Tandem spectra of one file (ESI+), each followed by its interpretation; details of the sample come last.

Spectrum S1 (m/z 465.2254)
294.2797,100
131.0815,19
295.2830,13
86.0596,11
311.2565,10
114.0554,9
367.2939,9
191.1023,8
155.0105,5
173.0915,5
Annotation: Low-mass fragments fit 173.0915 C7H13N2O3+, 131.0815 C5H11N2O2+, 114.0554 C5H8NO2+, 86.0596 C4H8NO+. Formula candidates: C24H37N2O3S2+ 0.23. It comes off at 11.7 min.

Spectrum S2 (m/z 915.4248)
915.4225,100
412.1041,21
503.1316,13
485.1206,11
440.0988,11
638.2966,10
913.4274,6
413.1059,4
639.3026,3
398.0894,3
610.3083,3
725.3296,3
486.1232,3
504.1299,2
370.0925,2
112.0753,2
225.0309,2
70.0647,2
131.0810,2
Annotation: Low-mass fragments fit 131.0810 C5H11N2O2+, 70.0647 C4H8N+. It comes off at 11.3 min.

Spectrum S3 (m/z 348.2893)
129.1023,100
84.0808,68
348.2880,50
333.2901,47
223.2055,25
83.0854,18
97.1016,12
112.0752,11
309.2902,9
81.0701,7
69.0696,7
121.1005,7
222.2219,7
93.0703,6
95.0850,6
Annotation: Ion formula probably C20H39NNaO2+. Another ion of the same compound would help confirm this. It comes off at 14.9 min.

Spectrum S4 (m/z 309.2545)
309.2536,100 <C18H33N2O2+ precursor>
84.0807,59 <C5H10N+>
129.1021,55 <C6H13N2O+>
165.1276,37 <C11H17O+>
307.2257,32
291.2428,28 <C18H31N2O+ (loss of H2O)>
181.1584,18 <C12H21O+>
109.0652,18 <C7H9O+>
83.0855,17 <C6H11+>
97.1010,13 <C7H13+>
166.1300,10
93.0695,9 <C7H9+>
95.0860,9 <C7H11+>
112.0753,8 <C6H10NO+>
95.0487,8 <C6H7O+>
81.0699,8 <C6H9+>
97.0649,7 <C6H9O+>
267.2432,7 <C16H31N2O+ (loss of C2H2O)>
121.1004,6 <C9H13+>
69.0697,5 <C5H9+>
Annotation: [M+H]+ of C18H32N2O2; a weak lead is N-[(3S)-2-oxoazepan-3-yl]dodec-2-enamide, CCCCCCCCCC=CC(=O)NC1CCCCNC1=O or something close to it. It comes off at 12.4 min.
Possible structures for C18H32N2O2 [M+H]+ (probability): N-[(3S)-2-oxoazepan-3-yl]dodec-2-enamide, CCCCCCCCCC=CC(=O)NC1CCCCNC1=O: 0.57; something else: 0.43

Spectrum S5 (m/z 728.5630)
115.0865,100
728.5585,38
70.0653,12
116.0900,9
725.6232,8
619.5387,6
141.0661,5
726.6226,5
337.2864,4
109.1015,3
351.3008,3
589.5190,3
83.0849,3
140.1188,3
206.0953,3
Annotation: Low-mass fragments fit 141.0661 C6H9N2O2+, 115.0865 C5H11N2O+, 70.0653 C4H8N+. It comes off at 17.2 min.

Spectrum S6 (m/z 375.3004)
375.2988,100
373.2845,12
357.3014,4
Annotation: Ion formula probably C21H40N2NaO2+. Another ion of the same compound would help confirm this. It comes off at 15.2 min.

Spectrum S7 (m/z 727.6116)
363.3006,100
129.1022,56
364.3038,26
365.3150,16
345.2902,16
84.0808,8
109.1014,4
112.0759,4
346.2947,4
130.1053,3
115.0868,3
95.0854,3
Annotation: Low-mass fragments fit 129.1022 C6H13N2O+, 84.0808 C5H10N+. Formula candidates: C42H84N2O5P+ 0.10. It comes off at 14.8 min.

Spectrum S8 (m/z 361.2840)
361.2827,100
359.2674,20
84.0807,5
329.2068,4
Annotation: The ion is C20H38N2NaO2+. Another ion of the same compound would help confirm this. It comes off at 14.3 min.

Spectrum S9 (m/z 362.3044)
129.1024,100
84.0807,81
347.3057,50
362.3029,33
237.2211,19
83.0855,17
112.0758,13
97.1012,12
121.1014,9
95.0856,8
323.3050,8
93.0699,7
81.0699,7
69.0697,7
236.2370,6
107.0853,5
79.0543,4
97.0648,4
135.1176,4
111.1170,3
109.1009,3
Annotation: Ion formula probably C21H41NNaO2+. Another ion of the same compound would help confirm this. It comes off at 15.9 min.

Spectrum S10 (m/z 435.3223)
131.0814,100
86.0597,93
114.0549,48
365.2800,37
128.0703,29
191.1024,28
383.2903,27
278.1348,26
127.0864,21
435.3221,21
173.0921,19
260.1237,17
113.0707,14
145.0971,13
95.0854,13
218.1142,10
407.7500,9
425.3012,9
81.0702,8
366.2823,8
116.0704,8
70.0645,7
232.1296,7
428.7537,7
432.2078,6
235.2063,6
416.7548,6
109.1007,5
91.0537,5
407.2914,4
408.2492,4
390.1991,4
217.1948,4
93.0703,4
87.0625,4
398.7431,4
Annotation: Formula candidates: C25H43N2O4+ 0.80. Top candidate: [M+H]+ of C25H42N2O4. Assuming C25H43N2O4+: fragment formulas: 407.2914 C23H39N2O4+, 383.2903 C21H39N2O4+, 365.2800 C21H37N2O3+, 235.2063 C16H27O+, 217.1948 C16H25+, 191.1024 C7H15N2O4+, 173.0921 C7H13N2O3+, 145.0971 C6H13N2O2+, 131.0814 C5H11N2O2+, 128.0703 C6H10NO2+, 127.0864 C6H11N2O+, 116.0704 C5H10NO2+, 114.0549 C5H8NO2+, 113.0707 C5H9N2O+, 109.1007 C8H13+, 95.0854 C7H11+, 93.0703 C7H9+, 91.0537 C7H7+, 86.0597 C4H8NO+, 81.0702 C6H9+, 70.0645 C4H8N+. It comes off at 11.0 min.

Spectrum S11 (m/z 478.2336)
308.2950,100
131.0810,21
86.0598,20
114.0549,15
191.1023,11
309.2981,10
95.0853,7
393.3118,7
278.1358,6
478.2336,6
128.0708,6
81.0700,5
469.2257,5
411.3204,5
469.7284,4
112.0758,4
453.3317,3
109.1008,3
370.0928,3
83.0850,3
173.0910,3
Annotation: Low-mass fragments fit 131.0810 C5H11N2O2+, 128.0708 C6H10NO2+, 114.0549 C5H8NO2+, 95.0853 C7H11+, 86.0598 C4H8NO+, 81.0700 C6H9+. It comes off at 12.2 min.

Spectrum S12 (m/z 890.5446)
890.5422,100 <C41H76N7O14+ precursor>
131.0814,49 <C5H11N2O2+>
278.1349,45
381.3120,41 <C22H41N2O3+>
399.3220,32
128.0704,28 <C6H10NO2+>
260.1246,27
450.2198,27
191.1028,25 <C7H15N2O4+>
145.0969,21 <C6H13N2O2+>
86.0599,18 <C4H8NO+>
173.0921,12 <C7H13N2O3+>
441.3333,10
382.3153,10
432.2092,9
232.1289,9 <C9H18N3O4+>
114.0549,9 <C5H8NO2+>
127.0869,9 <C6H11N2O+>
400.3257,7
113.0710,7 <C5H9N2O+>
451.2231,5
279.1388,5
887.5534,4
268.2632,4 <C17H34NO+>
261.1284,4
251.2372,3 <C17H31O+>
286.2749,3 <C17H36NO2+>
440.2775,3
112.0753,3 <C6H10NO+>
132.0849,3
613.4189,3 <C31H57N4O8+>
242.1137,3
888.5499,3
215.1023,3 <C9H15N2O4+>
345.1789,3
157.0601,2 <C6H9N2O3+>
Annotation: C41H76N7O14+; most likely C41H75N7O14 as [M+H]+. No structure assigned. It comes off at 12.1 min.
Possible structures for C41H75N7O14 [M+H]+ (probability): CCCCCCCCCCCCCCC(O)CC(=O)NC(CCCN(O)C(C)=O)C(=O)NC(CCCN(O)C(C)=O)C(=O)NC(CO)C(=O)NC(CCCN(O)C(C)=O)C(=O)O (in silico): 0.14; something else: 0.86

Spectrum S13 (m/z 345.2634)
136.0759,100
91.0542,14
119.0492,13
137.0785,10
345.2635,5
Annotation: The ion is C22H34NO2+. The selected precursor is its M+1 isotope peak. It comes off at 14.3 min.

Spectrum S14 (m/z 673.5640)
337.2850,100 <C20H37N2O2+>
129.1022,27 <C6H13N2O+>
338.2885,19
319.2745,15 <C20H35N2O+>
209.1902,12 <C14H25O+>
84.0811,5 <C5H10N+>
112.0760,4
320.2771,3
Annotation: Ion formula probably C40H73N4O4+. It comes off at 14.1 min.

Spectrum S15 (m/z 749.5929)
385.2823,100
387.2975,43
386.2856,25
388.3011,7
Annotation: Formula candidates: C40H81N2O10+ 0.10. It comes off at 14.8 min.

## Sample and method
Organism or sample type: Vibrio coralliilyticus
MS platform: impact II
Extract: fresh (wet) material
Material: bacterial culture from coral isolate
